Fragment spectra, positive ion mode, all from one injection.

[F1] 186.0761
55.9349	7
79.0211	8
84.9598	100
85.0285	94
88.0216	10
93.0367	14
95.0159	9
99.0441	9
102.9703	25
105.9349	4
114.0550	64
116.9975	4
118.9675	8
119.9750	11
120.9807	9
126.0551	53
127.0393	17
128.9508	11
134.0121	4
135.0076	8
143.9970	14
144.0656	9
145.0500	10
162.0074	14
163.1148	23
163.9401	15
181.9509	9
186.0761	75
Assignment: Neutral losses: C2H4O2 to 126.0551. Low-mass fragments fit 144.0656 C6H10NO3+, 127.0393 C6H7O3+, 126.0551 C6H8NO2+, 114.0550 C5H8NO2+, 99.0441 C5H7O2+, 85.0285 C4H5O2+. RT = 2.9 min

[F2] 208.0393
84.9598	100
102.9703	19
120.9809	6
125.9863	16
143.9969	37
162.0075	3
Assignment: Likely calcium adduct ion: CaC7H10N3O2+. RT = 2.7 min

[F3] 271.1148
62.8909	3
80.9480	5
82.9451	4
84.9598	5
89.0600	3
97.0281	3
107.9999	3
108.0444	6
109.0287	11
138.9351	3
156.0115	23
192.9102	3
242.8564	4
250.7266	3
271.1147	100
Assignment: The ion is C11H20NaO6+. This ion alone may not settle the call. RT = 2.7 min

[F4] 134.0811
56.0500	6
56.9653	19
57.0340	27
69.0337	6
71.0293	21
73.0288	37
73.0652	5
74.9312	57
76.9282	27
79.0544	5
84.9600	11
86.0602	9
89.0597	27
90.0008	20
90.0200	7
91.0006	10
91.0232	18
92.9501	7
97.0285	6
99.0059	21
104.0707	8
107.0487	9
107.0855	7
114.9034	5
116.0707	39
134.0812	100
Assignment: Neutral losses: H2O to 116.0707, CH2O to 104.0707, CH3NO to 89.0597. Low-mass fragments fit 116.0707 C5H10NO2+, 104.0707 C4H10NO2+, 89.0597 C4H9O2+, 86.0602 C4H8NO+, 73.0652 C4H9O+, 73.0288 C3H5O2+, 57.0340 C3H5O+, 56.0500 C3H6N+. RT = 2.8 min

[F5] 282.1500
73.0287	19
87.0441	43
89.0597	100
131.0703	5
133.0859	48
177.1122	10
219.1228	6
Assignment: Best ion formula, uncertain: C18H20NO2+. A better scan would help confirm this. RT = 2.8 min.
Annotated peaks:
  73.0287: C3H5O2+
  87.0441: C4H7O2+

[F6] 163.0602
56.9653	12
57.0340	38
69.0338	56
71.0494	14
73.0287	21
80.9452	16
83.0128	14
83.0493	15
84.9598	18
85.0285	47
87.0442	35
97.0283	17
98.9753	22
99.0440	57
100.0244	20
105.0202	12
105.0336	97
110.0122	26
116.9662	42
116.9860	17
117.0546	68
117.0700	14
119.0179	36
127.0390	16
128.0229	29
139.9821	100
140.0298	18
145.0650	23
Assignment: The ion is C6H11O5+. RT = 3.0 min

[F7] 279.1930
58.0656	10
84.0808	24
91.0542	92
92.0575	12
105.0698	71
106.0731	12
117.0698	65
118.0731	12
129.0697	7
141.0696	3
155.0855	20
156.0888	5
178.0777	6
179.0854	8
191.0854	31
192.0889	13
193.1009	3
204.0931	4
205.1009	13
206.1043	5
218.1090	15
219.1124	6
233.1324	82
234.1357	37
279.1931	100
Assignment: Best ion formula, uncertain: C20H24N+. What was isolated is the M+1 isotope of that ion. RT = 3.0 min

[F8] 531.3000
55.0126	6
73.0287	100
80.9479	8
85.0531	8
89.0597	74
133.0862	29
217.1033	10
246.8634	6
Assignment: Best ion formula, uncertain: C23H47O13+. RT = 3.0 min.
Annotated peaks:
  73.0287: C3H5O2+
  89.0597: C4H9O2+
Structure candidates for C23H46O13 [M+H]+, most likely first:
  O=C(O)CCOCCOCCOCCOCCOCCOCCOCCOCCOCCOCCO, p=0.11
  O=COCCOCCOCCOCCOCCOCCOCCOCCOCCOCCOCCO (in silico), p=0.07
  COC(=O)COCCOCCOCCOCCOCCOCCOCCOCCOCCOCCO, p=0.06
  not listed, p=0.76

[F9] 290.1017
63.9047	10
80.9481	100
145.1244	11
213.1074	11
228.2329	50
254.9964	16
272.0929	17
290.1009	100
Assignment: The ion is C15H16NO5+. A better scan would help confirm this. RT = 3.0 min

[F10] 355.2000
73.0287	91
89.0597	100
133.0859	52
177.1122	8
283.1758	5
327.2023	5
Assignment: Best ion formula, uncertain: C21H27N2O3+. A better scan would help confirm this. RT = 2.7 min.
Annotated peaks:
  73.0287: C3H5O2+

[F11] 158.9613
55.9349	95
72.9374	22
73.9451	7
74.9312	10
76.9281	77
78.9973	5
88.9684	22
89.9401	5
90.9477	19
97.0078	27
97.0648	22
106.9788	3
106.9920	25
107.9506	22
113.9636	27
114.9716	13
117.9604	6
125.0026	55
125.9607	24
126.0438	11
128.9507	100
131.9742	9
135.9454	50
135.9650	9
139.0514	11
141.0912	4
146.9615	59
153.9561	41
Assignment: Reads as inorganic or metal-containing ion. RT = 2.7 min

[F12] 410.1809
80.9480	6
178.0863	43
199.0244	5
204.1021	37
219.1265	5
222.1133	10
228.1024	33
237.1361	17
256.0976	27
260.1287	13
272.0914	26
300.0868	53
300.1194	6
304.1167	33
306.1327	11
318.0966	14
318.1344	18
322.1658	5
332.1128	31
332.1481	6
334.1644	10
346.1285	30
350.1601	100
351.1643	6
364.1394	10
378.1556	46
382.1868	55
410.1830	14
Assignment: Likely formula C20H27NO8 ([M+H]+, ion C20H28NO8+). RT = 2.7 min.
Annotated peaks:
  178.0863: C10H12NO2+
  199.0244: C8H7O6+
  204.1021: C12H14NO2+
  222.1133: C12H16NO3+
  228.1024: C14H14NO2+
  237.1361: C13H19NO3+•
  260.1287: C15H18NO3+
  304.1167: C16H18NO5+
  306.1327: C16H20NO5+
  318.1344: C17H20NO5+ (C3H8O3 lost)
  322.1658: C17H24NO5+ (C3H4O3 lost)
  332.1128: C17H18NO6+ (C3H10O2 lost)
  332.1481: C18H22NO5+ (C2H6O3 lost)
  334.1644: C18H24NO5+ (C2H4O3 lost)
  346.1285: C18H20NO6+ (C2H8O2 lost)
  350.1601: C18H24NO6+ (C2H4O2 lost)
  364.1394: C18H22NO7+ (C2H6O lost)
  378.1556: C19H24NO7+ (CH4O lost)
  382.1868: C19H28NO7+ (CO lost)
  410.1830: C20H28NO8+ (precursor)

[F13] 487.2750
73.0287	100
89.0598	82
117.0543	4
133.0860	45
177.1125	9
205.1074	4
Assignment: Best ion formula, uncertain: C21H43O12+. RT = 2.8 min.
Annotated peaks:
  73.0287: C3H5O2+
  89.0598: C4H9O2+
  117.0543: C5H9O3+
  177.1125: C8H17O4+
  205.1074: C9H17O5+
Structure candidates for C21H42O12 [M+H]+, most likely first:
  O=COCCOCCOCCOCCOCCOCCOCCOCCOCCOCCO (in silico), p=0.14
  not listed, p=0.86

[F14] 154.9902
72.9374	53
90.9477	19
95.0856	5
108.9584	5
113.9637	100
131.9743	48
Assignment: Reads as inorganic or metal-containing ion. RT = 2.9 min

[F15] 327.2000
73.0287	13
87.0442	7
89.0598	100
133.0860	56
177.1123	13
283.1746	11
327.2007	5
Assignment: [M+H]+ of C14H30O8, probably heptaethylene glycol, OCCOCCOCCOCCOCCOCCOCCO. Class: Organooxygen compounds. RT = 2.8 min.
Annotated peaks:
  73.0287: C3H5O2+
  87.0442: C4H7O2+
  89.0598: C4H9O2+ (*CCOCCO)
  177.1123: C8H17O4+ (*CCOCCOCCOCCO)
  283.1746: C12H27O7+ (C2H4O lost)
  327.2007: C14H31O8+ (precursor)
Structure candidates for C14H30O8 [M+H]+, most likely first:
  heptaethylene glycol, OCCOCCOCCOCCOCCOCCOCCO, p=0.74
  not listed, p=0.26

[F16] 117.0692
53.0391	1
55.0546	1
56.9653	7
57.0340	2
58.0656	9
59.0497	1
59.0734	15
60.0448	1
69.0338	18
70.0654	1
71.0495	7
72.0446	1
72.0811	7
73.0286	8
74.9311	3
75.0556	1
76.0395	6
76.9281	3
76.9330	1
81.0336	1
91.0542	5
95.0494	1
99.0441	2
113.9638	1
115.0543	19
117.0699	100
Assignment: Best ion formula, uncertain: C9H9+. RT = 3.0 min

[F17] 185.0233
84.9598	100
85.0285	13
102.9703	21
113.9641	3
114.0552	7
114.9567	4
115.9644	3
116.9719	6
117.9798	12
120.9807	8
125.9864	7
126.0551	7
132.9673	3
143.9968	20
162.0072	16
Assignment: Likely calcium adduct ion: CaC5H9N2O3+. RT = 2.8 min

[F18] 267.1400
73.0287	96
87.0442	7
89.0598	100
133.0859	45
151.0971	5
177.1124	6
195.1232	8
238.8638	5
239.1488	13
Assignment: Low-mass fragments fit 89.0598 C4H9O2+, 87.0442 C4H7O2+, 73.0287 C3H5O2+. RT = 2.9 min

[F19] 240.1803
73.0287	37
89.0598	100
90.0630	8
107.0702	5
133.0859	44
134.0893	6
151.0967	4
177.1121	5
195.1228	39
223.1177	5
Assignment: Tentatively 3,6,9,12-Tetraoxatetradecan-1-ol, CCOCCOCCOCCOCCO (C10H22O5, [M+NH4]+). Class: Organooxygen compounds. RT = 2.7 min.
Annotated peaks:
  73.0287: C3H5O2+
  89.0598: C4H9O2+
  107.0702: C4H11O3+
  151.0967: C6H15O4+ (C4H11NO lost)
  177.1121: C8H17O4+ (C2H9NO lost)
  195.1228: C8H19O5+ (C2H7N lost)
Structure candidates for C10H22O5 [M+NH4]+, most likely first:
  3,6,9,12-Tetraoxatetradecan-1-ol, CCOCCOCCOCCOCCO, p=0.54
  not listed, p=0.46

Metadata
Instrument: Q Exactive
Preparation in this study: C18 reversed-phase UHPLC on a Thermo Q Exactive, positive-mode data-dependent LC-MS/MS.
Run details: run type: standard; material: standard mix; method: C18 reversed-phase UHPLC, Q Exactive, positive mode
Data set: EMP 500 Metabolomics
Keywords: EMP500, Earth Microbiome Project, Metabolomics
